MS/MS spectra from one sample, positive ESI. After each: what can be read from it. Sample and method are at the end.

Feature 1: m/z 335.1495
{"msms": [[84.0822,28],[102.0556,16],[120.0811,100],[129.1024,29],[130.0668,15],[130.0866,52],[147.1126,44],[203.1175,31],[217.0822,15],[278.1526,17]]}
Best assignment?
Small ions: 147.1126 C6H15N2O2+, 130.0866 C6H12NO2+, 102.0556 C4H8NO2+. Eluted at 3.4 min.

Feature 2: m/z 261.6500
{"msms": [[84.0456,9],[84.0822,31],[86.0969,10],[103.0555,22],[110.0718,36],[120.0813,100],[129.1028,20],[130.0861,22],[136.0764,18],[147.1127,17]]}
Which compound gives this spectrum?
Unknown. Eluted at 3.4 min.

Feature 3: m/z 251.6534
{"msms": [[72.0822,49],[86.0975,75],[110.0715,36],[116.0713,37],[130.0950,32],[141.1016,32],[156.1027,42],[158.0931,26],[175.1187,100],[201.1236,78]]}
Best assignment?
No confident match or formula. Eluted at 3.2 min.

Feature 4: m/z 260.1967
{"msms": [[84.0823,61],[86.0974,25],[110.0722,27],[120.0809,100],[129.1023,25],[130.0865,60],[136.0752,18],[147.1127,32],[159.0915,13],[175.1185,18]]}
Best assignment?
Tentative composition C12H26N3O3+. Confidence 0.53. Eluted at 3.3 min.
Peak assignments: 147.1127 = C6H15N2O2+; 136.0752 = C8H10NO+; 130.0865 = C6H12NO2+; 110.0722 = C5H8N3+; 86.0974 = C5H12N+

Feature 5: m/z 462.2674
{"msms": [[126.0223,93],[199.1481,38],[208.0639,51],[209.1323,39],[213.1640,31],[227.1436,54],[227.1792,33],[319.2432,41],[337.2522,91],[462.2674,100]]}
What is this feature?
Tentative composition C26H40NO4S+. Confidence 0.64. Eluted at 4.1 min.
Peak assignments: 462.2674 = C26H40NO4S+ (precursor); 337.2522 = C24H33O+; 319.2432 = C24H31+; 227.1792 = C17H23+; 227.1436 = C16H19O+; 213.1640 = C16H21+; 209.1323 = C16H17+; 208.0639 = C7H14NO4S+; 199.1481 = C15H19+; 126.0223 = C2H8NO3S+

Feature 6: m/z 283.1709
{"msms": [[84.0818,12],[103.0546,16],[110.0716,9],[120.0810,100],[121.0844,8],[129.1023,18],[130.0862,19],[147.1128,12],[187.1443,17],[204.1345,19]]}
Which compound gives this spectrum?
Small ions: 103.0546 C8H7+. Eluted at 3.6 min.

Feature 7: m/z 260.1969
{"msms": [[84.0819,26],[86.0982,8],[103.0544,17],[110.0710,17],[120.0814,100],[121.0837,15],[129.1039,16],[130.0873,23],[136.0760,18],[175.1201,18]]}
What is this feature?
Tentatively isoleucyl-lysine, CCC(C)C(N)C(=O)NC(CCCCN)C(=O)O or a related isomer (C12H25N3O3, [M+H]+). This scan alone may not settle the call. Confidence 0.52. Eluted at 3.3 min.
Peak assignments: 136.0760 = C8H10NO+; 130.0873 = C6H12NO2+; 110.0710 = C5H8N3+; 103.0544 = C8H7+
Possible structures for C12H25N3O3 [M+H]+ (probability): isoleucyl-lysine, CCC(C)C(N)C(=O)NC(CCCCN)C(=O)O (11%); leucyllysine, CC(C)CC(N)C(=O)NC(CCCCN)C(=O)O (4%); none of these (85%)

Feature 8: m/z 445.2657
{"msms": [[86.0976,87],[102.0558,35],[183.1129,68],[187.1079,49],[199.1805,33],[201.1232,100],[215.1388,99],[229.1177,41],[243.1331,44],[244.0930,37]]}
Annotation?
C20H37N4O7+; most likely C20H36N4O7 as [M+H]+. No structure assigned. Confidence 0.77. Eluted at 3.3 min.
Peak assignments: 244.0930 = C9H14N3O5+; 243.1331 = C11H19N2O4+; 229.1177 = C10H17N2O4+; 215.1388 = C10H19N2O3+; 201.1232 = C9H17N2O3+; 199.1805 = C11H23N2O+; 187.1079 = C8H15N2O3+; 183.1129 = C9H15N2O2+; 102.0558 = C4H8NO2+

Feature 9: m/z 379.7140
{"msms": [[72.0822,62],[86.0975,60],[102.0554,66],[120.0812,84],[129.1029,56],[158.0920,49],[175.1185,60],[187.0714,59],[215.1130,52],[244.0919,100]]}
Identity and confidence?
Small ions: 158.0920 C6H12N3O2+, 102.0554 C4H8NO2+. Eluted at 3.2 min.

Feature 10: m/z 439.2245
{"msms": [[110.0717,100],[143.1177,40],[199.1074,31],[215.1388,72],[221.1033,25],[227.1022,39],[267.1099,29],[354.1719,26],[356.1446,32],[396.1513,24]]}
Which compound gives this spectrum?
No confident match or formula. Eluted at 3.2 min.

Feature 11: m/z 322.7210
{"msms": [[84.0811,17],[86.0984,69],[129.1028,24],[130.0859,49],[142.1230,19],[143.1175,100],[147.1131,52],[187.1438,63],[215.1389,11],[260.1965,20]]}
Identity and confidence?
Small ions: 84.0811 C5H10N+. Often a marker: 84.0811 (lysine or pipecolate immonium); isomers are possible. Eluted at 3.9 min.

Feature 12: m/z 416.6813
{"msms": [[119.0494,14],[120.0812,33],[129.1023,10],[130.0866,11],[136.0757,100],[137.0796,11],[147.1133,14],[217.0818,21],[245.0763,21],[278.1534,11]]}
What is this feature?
Small ions: 147.1133 C6H15N2O2+, 136.0757 C8H10NO+, 130.0866 C6H12NO2+. Often a marker: 136.0757 (tyrosine immonium); isomers are possible. Eluted at 3.6 min.

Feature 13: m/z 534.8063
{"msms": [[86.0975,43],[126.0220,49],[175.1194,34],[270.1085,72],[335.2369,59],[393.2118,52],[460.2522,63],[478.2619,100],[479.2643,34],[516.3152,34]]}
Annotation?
Unassigned. Eluted at 4.0 min.

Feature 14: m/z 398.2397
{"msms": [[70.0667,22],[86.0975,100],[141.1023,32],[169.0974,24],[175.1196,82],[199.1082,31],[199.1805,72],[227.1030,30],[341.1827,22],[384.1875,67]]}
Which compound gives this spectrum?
Small ions: 169.0974 C8H13N2O2+, 141.1023 C7H13N2O+. Eluted at 3.4 min.

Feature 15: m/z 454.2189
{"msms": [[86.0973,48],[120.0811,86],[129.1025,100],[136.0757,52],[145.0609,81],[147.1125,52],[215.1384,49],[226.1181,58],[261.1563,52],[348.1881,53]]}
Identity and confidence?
Candidate ion formulas, none certain: C21H32N3O8+, score 0.12. Small ions: 147.1125 C6H15N2O2+, 145.0609 C5H9N2O3+, 136.0757 C8H10NO+. Often a marker: 136.0757 (tyrosine immonium); isomers are possible. Eluted at 3.2 min.

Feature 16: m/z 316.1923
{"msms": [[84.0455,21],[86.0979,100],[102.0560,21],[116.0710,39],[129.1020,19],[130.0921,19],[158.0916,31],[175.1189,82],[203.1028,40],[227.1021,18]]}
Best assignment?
Small ions: 116.0710 C5H10NO2+. Eluted at 3.3 min.

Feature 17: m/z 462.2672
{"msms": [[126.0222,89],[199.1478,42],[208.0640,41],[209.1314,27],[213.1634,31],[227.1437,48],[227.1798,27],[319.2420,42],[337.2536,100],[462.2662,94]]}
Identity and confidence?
Tentative composition C26H40NO4S+. Confidence 0.64. Eluted at 4.1 min.
Peak assignments: 462.2662 = C26H40NO4S+ (precursor); 337.2536 = C24H33O+; 319.2420 = C24H31+; 227.1798 = C17H23+; 227.1437 = C16H19O+; 213.1634 = C16H21+; 208.0640 = C7H14NO4S+; 199.1478 = C15H19+; 126.0222 = C2H8NO3S+

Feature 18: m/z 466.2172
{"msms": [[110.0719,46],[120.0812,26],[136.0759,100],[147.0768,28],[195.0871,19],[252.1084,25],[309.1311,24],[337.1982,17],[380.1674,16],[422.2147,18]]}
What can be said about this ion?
Small ions: 147.0768 C5H11N2O3+, 136.0759 C8H10NO+. Often a marker: 136.0759 (tyrosine immonium); isomers are possible. Eluted at 3.3 min.

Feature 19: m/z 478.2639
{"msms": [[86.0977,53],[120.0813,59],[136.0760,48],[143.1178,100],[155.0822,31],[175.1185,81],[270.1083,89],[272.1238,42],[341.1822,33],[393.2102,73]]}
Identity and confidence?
Small ions: 136.0760 C8H10NO+. Often a marker: 136.0760 (tyrosine immonium); isomers are possible. Eluted at 3.7 min.

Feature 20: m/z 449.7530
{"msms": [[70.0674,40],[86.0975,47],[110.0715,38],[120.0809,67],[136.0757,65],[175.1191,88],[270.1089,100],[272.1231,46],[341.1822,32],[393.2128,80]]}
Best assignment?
Small ions: 136.0757 C8H10NO+, 110.0715 C5H8N3+. Often a marker: 136.0757 (tyrosine immonium), 110.0715 (histidine immonium); isomers are possible. Eluted at 3.6 min.

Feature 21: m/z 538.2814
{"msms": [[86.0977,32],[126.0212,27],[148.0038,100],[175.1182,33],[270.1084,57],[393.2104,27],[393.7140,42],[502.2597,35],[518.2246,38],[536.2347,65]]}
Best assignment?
C26H45NNaO7S+; most likely C26H45NO7S as [M+Na]+. No structure assigned. Likely class: Steroids and steroid derivatives. Confidence 0.75. Eluted at 3.9 min.
Peak assignments: 393.2104 = C22H33O4S+; 126.0212 = C2H8NO3S+

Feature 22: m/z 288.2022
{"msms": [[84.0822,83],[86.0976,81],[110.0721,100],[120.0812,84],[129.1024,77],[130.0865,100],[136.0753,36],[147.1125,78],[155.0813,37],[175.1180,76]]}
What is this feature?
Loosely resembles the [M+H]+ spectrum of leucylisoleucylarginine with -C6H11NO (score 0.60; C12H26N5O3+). Candidate ion formulas, none certain: C12H26N5O3+, score 0.44. Small ions: 147.1125 C6H15N2O2+. Eluted at 3.4 min.

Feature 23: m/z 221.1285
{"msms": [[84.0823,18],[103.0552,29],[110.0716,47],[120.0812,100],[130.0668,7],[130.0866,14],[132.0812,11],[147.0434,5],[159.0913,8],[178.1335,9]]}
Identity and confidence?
C12H17N2O2+; most likely C12H16N2O2 as [M+H]+. No structure assigned. Confidence 0.89. Eluted at 3.6 min.
Peak assignments: 159.0913 = C10H11N2+ (C2H6O2 lost); 147.0434 = C9H7O2+ (C3H10N2 lost); 132.0812 = C9H10N+ (C3H7NO2 lost); 130.0866 = C6H12NO2+ (C6H5N lost); 103.0552 = C8H7+

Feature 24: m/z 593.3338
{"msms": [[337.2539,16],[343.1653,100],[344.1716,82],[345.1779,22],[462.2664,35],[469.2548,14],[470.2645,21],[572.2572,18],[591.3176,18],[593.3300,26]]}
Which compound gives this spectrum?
C33H45N4O6+; most likely C33H44N4O6 as [M+H]+. No structure assigned. Confidence 0.82. Eluted at 4.3 min.
Peak assignments: 593.3300 = C33H45N4O6+ (precursor); 470.2645 = C26H36N3O5+; 343.1653 = C19H23N2O4+; 337.2539 = C24H33O+
Possible structures for C33H44N4O6 [M+H]+ (probability): CCC1=C(C)C(=O)NC1CC1=NC(=Cc2[nH]c(CC3NC(=O)C(CC)C3C)c(C)c2CCC(=O)O)C(CCC(=O)O)=C1C (in silico) (12%); CCC=C(C)C(Cc1[nH]c(C=C2N=C(CC3NC(=O)C(C)=C3CC)C(C)=C2CCC(=O)O)c(CCC(=O)O)c1C)NC=O (4%); none of these (84%)

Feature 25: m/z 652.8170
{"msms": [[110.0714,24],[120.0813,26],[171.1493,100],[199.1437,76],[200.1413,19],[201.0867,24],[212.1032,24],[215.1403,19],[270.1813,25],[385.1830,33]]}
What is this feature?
Small ions: 171.1493 C9H19N2O+, 110.0714 C5H8N3+. Often a marker: 110.0714 (histidine immonium); isomers are possible. Eluted at 3.7 min.

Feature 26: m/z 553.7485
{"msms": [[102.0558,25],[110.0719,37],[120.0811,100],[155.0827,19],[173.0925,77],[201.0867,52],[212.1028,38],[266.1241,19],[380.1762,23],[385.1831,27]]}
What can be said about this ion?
Small ions: 173.0925 C7H13N2O3+. Eluted at 3.5 min.

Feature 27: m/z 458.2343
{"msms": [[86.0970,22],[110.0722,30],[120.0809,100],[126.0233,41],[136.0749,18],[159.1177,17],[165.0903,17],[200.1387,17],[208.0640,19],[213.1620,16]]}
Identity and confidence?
Small ions: 159.1177 C12H15+, 86.0970 C5H12N+. Often a marker: 86.0970 (leucine or isoleucine immonium); isomers are possible. Eluted at 3.9 min.

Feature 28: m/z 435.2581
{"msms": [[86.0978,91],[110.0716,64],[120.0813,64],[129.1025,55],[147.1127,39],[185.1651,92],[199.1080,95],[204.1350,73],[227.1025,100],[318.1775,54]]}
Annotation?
Tentative composition C22H35N4O5+. This scan alone may not settle the call. Confidence 0.71. Eluted at 3.6 min.
Peak assignments: 227.1025 = C10H15N2O4+; 204.1350 = C8H18N3O3+; 199.1080 = C9H15N2O3+; 185.1651 = C10H21N2O+; 147.1127 = C6H15N2O2+; 110.0716 = C5H8N3+

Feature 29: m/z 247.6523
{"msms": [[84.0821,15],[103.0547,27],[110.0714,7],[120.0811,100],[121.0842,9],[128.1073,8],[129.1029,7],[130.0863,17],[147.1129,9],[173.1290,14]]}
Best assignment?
No annotation. Eluted at 3.4 min.

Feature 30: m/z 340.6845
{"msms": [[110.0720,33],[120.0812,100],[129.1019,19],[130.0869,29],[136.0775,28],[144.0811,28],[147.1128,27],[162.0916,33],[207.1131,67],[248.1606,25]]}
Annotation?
Small ions: 130.0869 C6H12NO2+. Eluted at 3.2 min.

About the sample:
Source: Mus musculus
MS platform: impact
Method: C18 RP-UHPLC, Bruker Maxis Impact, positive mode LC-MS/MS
